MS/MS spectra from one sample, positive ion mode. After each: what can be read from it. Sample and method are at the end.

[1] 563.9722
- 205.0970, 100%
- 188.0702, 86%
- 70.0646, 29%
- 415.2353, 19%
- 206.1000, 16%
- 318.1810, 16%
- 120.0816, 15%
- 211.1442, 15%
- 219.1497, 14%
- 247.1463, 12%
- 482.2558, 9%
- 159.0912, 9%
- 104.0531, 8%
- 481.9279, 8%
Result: Fragments with one fitting formula: 159.0912 C10H11N2+, 120.0816 C8H10N+, 70.0646 C4H8N+. Commonly read as 70.0646 (proline immonium), though other structures fit. tR 4.6 min.

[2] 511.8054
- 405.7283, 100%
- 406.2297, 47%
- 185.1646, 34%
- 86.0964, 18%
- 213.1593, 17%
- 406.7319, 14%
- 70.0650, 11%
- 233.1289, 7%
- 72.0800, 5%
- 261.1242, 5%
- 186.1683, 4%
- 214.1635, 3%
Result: Fragments with one fitting formula: 86.0964 C5H12N+, 72.0800 C4H10N+, 70.0650 C4H8N+. Commonly read as 86.0964 (leucine or isoleucine immonium), though other structures fit. tR 4.6 min.

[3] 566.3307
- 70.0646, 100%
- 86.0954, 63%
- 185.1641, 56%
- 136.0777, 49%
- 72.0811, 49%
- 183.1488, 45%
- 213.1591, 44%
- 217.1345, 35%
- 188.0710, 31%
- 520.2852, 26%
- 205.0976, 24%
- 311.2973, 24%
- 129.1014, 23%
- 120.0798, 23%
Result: Fragments with one fitting formula: 86.0954 C5H12N+, 72.0811 C4H10N+, 70.0646 C4H8N+. Commonly read as 86.0954 (leucine or isoleucine immonium), 70.0646 (proline immonium), though other structures fit. tR 4.7 min.

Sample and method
Organism: Pseudomonas psychrophila
Study design: Pseudomonas psychrophila JB418 was grown on 10% cheese curd agar and extracted with acetonitrile for LC-MS/MS. Individual biological replicates, a pooled replicate, medium controls and solvent blanks were analysed.
This injection: extract: acetonitrile; strain: JB418; method: Bruker Impact II qTOF, 100% methanol; medium: 10% cheese curd agar
Dataset: 20200311 Pseudomonas psychrophila sp JB418 MS2
